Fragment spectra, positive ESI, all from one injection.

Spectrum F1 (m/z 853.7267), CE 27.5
853.727 / 999 <precursor>
597.486 / 241 <C37H66NaO4+>
575.504 / 183
551.504 / 106
95.086 / 95 <C7H11+>
573.486 / 85 <C35H66NaO4+>
81.071 / 74 <C6H9+>
109.102 / 59 <C8H13+>
71.086 / 59 <C5H11+>
83.086 / 55 <C6H11+>
Annotation: Ion formula probably C53H98NaO6+. tR 21.1 min.

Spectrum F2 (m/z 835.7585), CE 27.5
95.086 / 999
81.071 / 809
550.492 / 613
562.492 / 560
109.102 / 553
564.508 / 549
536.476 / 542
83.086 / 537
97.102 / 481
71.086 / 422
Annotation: Ion formula probably C52H100NO6+. tR 21.2 min.

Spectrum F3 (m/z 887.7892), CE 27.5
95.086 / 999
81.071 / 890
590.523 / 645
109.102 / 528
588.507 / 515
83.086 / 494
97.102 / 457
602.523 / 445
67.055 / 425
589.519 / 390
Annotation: Ion formula probably C56H104NO6+. tR 21.2 min.

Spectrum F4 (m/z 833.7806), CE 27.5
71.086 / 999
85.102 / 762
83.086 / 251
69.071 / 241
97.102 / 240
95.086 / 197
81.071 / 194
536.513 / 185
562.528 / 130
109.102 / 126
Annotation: Ion formula probably C53H102NO5+. tR 21.2 min.

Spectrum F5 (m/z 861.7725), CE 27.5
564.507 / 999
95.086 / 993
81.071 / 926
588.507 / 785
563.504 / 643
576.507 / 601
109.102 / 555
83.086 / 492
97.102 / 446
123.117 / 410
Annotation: Composition C54H102NO6+; not identified further. What was isolated is the M+1 isotope of that ion. tR 21.3 min.

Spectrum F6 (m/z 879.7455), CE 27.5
579.526 / 999
879.742 / 850 <precursor>
580.529 / 741
95.086 / 642 <C7H11+>
578.523 / 517
81.071 / 500 <C6H9+>
83.086 / 461 <C6H11+>
605.542 / 414
109.102 / 384 <C8H13+>
97.102 / 372 <C7H13+>
Annotation: Composition C55H100NaO6+; not identified further. This scan alone may not settle the call. The spectrum may be mixed. tR 21.3 min.

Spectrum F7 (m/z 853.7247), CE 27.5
853.726 / 999 <precursor>
95.086 / 255 <C7H11+>
597.486 / 242
81.071 / 193 <C6H9+>
575.504 / 176
109.102 / 166 <C8H13+>
71.086 / 162 <C5H11+>
83.086 / 160 <C6H11+>
551.504 / 123
579.526 / 120
Annotation: C53H98NaO6+; most likely C53H98O6 as [M+Na]+. No structure assigned. Likely class: Glycerolipids. tR 21.3 min.

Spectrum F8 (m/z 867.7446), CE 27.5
867.741 / 999 <precursor>
95.086 / 139 <C7H11+>
81.071 / 116 <C6H9+>
611.501 / 111
585.486 / 95 <C36H66NaO4+>
109.102 / 93 <C8H13+>
83.086 / 84 <C6H11+>
589.520 / 78
97.102 / 75 <C7H13+>
563.504 / 74
Annotation: Ion formula probably C54H100NaO6+. tR 21.3 min.

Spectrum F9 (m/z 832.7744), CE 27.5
71.086 / 999 <C5H11+>
85.102 / 795 <C6H13+>
69.071 / 307 <C5H9+>
83.086 / 305 <C6H11+>
95.086 / 303 <C7H11+>
81.071 / 258 <C6H9+>
97.102 / 255 <C7H13+>
109.102 / 252 <C8H13+>
67.055 / 206 <C5H7+>
535.509 / 160 <C35H67O3+>
Annotation: C53H102NO5+; most likely C53H98O5 as [M+NH4]+. No structure assigned. Likely class: Glycerolipids. tR 21.3 min.

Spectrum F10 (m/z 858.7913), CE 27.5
71.086 / 999 <C5H11+>
85.102 / 645 <C6H13+>
83.086 / 262 <C6H11+>
95.086 / 256 <C7H11+>
97.102 / 240 <C7H13+>
81.071 / 230 <C6H9+>
69.071 / 205 <C5H9+>
109.102 / 170 <C8H13+>
67.055 / 152 <C5H7+>
121.102 / 126
Annotation: Ion formula probably C55H104NO5+. tR 21.4 min.

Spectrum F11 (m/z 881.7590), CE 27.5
881.758 / 999 <precursor>
599.501 / 250
577.520 / 228
625.517 / 156
603.535 / 131 <C37H72NaO4+>
95.086 / 98 <C7H11+>
83.086 / 72 <C6H11+>
81.070 / 65 <C6H9+>
109.102 / 59 <C8H13+>
97.102 / 55 <C7H13+>
Annotation: Composition C55H102NaO6+; not identified further. Likely class: Glycerolipids. tR 21.5 min.

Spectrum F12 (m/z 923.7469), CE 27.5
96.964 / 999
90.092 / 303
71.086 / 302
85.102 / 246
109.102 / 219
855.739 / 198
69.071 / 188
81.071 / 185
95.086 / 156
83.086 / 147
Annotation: Composition C57H104KO6+; not identified further. Another ion of the same compound would help confirm this. tR 21.5 min.

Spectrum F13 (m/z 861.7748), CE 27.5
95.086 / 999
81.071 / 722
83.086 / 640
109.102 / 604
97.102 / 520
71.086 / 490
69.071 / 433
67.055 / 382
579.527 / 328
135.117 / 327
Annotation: Small ions: 109.102 C8H13+, 97.102 C7H13+, 95.086 C7H11+, 83.086 C6H11+, 81.071 C6H9+, 71.086 C5H11+, 69.071 C5H9+, 67.055 C5H7+. tR 21.5 min.

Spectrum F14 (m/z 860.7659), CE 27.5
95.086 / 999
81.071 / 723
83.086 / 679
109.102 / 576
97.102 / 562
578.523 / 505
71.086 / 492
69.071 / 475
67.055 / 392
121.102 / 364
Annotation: Small ions: 109.102 C8H13+, 97.102 C7H13+, 95.086 C7H11+, 83.086 C6H11+, 81.071 C6H9+, 71.086 C5H11+, 69.071 C5H9+, 67.055 C5H7+. tR 21.5 min.

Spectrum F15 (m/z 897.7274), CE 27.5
95.086 / 999 <C7H11+>
96.965 / 771
71.086 / 739 <C5H11+>
81.071 / 664 <C6H9+>
121.102 / 623
67.055 / 622 <C5H7+>
96.962 / 581
109.102 / 462 <C8H13+>
93.070 / 423 <C7H9+>
123.117 / 411
Annotation: Ion formula probably C55H102KO6+. tR 21.5 min.

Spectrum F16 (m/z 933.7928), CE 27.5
933.788 / 999 <precursor>
74.097 / 421
651.533 / 171 <C41H72NaO4+>
81.071 / 124 <C6H9+>
623.501 / 122
95.086 / 114 <C7H11+>
629.551 / 110
109.102 / 80 <C8H13+>
601.519 / 78 <C37H70NaO4+>
653.548 / 77
Annotation: Composition C59H106NaO6+; not identified further. Another ion of the same compound would help confirm this. tR 21.5 min.

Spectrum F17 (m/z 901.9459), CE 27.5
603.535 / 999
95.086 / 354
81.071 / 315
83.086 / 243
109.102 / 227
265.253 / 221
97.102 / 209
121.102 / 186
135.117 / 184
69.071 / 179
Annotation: Small ions: 109.102 C8H13+, 97.102 C7H13+, 95.086 C7H11+, 83.086 C6H11+, 81.071 C6H9+, 69.071 C5H9+. The spectrum may be mixed. tR 21.5 min.

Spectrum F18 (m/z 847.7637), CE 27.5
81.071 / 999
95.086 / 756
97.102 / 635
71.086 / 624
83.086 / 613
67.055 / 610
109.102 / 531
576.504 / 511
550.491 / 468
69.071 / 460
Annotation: Small ions: 109.102 C8H13+, 97.102 C7H13+, 95.086 C7H11+, 83.086 C6H11+, 81.071 C6H9+, 71.086 C5H11+, 69.071 C5H9+, 67.055 C5H7+. tR 21.5 min.

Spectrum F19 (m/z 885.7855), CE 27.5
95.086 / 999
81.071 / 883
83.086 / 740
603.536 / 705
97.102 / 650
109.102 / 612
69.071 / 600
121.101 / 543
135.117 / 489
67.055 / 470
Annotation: Small ions: 109.102 C8H13+, 97.102 C7H13+, 95.086 C7H11+, 83.086 C6H11+, 81.071 C6H9+, 69.071 C5H9+, 67.055 C5H7+. tR 21.6 min.

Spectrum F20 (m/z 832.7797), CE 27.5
575.504 / 999
549.488 / 646
95.086 / 642 <C7H11+>
71.086 / 626 <C5H11+>
83.086 / 490 <C6H11+>
81.071 / 462 <C6H9+>
85.102 / 418 <C6H13+>
109.102 / 410 <C8H13+>
69.071 / 402 <C5H9+>
97.102 / 386 <C7H13+>
Annotation: Composition C53H102NO5+; not identified further. Likely class: Glycerolipids. tR 21.6 min.

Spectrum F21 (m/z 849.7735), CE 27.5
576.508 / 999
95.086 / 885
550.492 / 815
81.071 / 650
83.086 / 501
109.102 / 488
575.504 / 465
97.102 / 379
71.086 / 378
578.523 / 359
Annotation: Composition C53H102NO6+; not identified further. What was isolated is the M+1 isotope of that ion. tR 21.6 min.

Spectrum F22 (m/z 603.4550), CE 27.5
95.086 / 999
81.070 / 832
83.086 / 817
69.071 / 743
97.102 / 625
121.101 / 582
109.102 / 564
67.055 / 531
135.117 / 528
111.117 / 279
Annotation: Small ions: 111.117 C8H15+, 109.102 C8H13+, 97.102 C7H13+, 95.086 C7H11+, 83.086 C6H11+, 81.070 C6H9+, 69.071 C5H9+, 67.055 C5H7+. Ranked ion formulas (unconfirmed): C44H59O+, score 0.12. The spectrum may be mixed. tR 21.6 min.

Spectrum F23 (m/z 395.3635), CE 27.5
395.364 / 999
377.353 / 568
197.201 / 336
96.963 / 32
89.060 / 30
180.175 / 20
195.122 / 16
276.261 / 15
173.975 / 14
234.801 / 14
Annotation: Ion formula probably C24H47N2O2+. tR 21.6 min.

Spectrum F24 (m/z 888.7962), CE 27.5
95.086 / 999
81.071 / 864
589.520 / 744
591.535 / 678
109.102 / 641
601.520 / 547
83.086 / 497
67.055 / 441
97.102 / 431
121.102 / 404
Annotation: Ion formula probably C56H104NO6+. tR 21.6 min.

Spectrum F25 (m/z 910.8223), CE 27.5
71.086 / 999 <C5H11+>
85.102 / 783 <C6H13+>
81.071 / 222 <C6H9+>
69.071 / 212 <C5H9+>
95.086 / 209 <C7H11+>
97.102 / 203 <C7H13+>
563.540 / 201 <C37H71O3+>
83.086 / 200 <C6H11+>
109.102 / 135 <C8H13+>
67.055 / 127 <C5H7+>
Annotation: Ion formula probably C59H108NO5+. tR 21.6 min.

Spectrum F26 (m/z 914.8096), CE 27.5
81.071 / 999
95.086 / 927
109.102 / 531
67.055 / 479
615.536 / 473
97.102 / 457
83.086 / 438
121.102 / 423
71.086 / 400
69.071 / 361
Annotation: Ion formula probably C58H106NO6+. tR 21.7 min.

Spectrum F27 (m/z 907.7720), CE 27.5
907.774 / 999 <precursor>
625.517 / 219 <C39H70NaO4+>
603.535 / 172
623.502 / 105 <C39H68NaO4+>
95.086 / 103 <C7H11+>
81.071 / 86 <C6H9+>
605.551 / 78 <C37H74NaO4+>
601.520 / 69 <C37H70NaO4+>
627.533 / 68 <C39H72NaO4+>
83.086 / 64 <C6H11+>
Annotation: Ion formula probably C57H104NaO6+. tR 21.7 min.

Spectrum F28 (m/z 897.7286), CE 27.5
96.965 / 999
95.086 / 569 <C7H11+>
67.055 / 455 <C5H7+>
81.071 / 395 <C6H9+>
626.523 / 351
97.102 / 317 <C7H13+>
71.086 / 303 <C5H11+>
69.071 / 291 <C5H9+>
121.102 / 288
119.086 / 271 <C9H11+>
Annotation: Composition C55H102KO6+; not identified further. Another ion of the same compound would help confirm this. tR 21.7 min.

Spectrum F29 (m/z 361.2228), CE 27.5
129.019 / 999 <C5H5O4+>
185.081 / 482 <C9H13O4+ (loss of C9H20O3)>
96.964 / 117
245.138 / 70
157.013 / 66 <C6H5O5+>
57.071 / 35
189.076 / 31
139.003 / 22
228.145 / 21
171.066 / 14
Annotation: [M+H]+ of C18H32O7, probably Tributyl citrate, CCCCOC(=O)CC(O)(CC(=O)OCCCC)C(=O)OCCCC. tR 21.7 min.
Chance of each structure for C18H32O7 [M+H]+: Tributyl citrate, CCCCOC(=O)CC(O)(CC(=O)OCCCC)C(=O)OCCCC 0.83 | tris(2-methylpropyl) 2-hydroxypropane-1,2,3-tricarboxylate, CC(C)COC(=O)CC(O)(CC(=O)OCC(C)C)C(=O)OCC(C)C 0.05 | not listed 0.12

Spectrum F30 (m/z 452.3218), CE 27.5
89.060 / 999 <C4H9O2+>
163.133 / 728 <C8H19O3+>
145.123 / 623 <C8H17O2+>
155.070 / 596 <C8H11O3+>
133.086 / 544 <C6H13O3+>
239.149 / 218
96.965 / 208
317.196 / 187
149.117 / 185 <C7H17O3+>
107.071 / 174 <C4H11O3+>
Annotation: [M+NH4]+ of C22H42O8, probably Bis[2-(2-butoxyethoxy)ethyl] hexandioate, CCCCOCCOCCOC(=O)CCCCC(=O)OCCOCCOCCCC. tR 21.8 min.
Chance of each structure for C22H42O8 [M+NH4]+: Bis[2-(2-butoxyethoxy)ethyl] hexandioate, CCCCOCCOCCOC(=O)CCCCC(=O)OCCOCCOCCCC 0.72 | not listed 0.28

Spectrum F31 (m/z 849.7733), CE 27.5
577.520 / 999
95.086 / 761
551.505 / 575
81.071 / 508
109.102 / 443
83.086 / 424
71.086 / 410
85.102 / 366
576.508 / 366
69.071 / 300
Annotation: Ion formula probably C53H102NO6+. The spectrum may be mixed. tR 21.8 min.

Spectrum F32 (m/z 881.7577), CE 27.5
881.758 / 999 <precursor>
599.502 / 230 <C37H68NaO4+>
577.520 / 223
625.517 / 152 <C39H70NaO4+>
603.535 / 134
95.086 / 97 <C7H11+>
81.070 / 63 <C6H9+>
109.102 / 62 <C8H13+>
83.086 / 60 <C6H11+>
97.973 / 54
Annotation: C55H102NaO6+; most likely C55H102O6 as [M+Na]+. No structure assigned. tR 21.8 min.

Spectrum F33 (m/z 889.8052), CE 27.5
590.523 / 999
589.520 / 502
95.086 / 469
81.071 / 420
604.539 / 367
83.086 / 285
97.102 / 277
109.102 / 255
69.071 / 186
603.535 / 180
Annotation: Composition C56H106NO6+; not identified further. What was isolated is the M+1 isotope of that ion. tR 21.8 min.

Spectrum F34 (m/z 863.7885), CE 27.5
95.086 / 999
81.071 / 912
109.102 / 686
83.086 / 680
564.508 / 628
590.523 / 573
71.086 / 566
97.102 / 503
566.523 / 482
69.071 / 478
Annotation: Ion formula probably C54H104NO6+. tR 21.8 min.

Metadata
Organism or sample type: Homo sapiens
MS platform: Thermo Q Exactive Orbitrap
Sample metadata: clinical group: healthy; extract: hexane phase (neutral lipids); material: adipose tissue; sample source: Abdominal WAT; extraction phase: HEX; chromatography: Reversed phase; Thermo Accucore C18 (150 x 2.1mm,2.6um)
Study: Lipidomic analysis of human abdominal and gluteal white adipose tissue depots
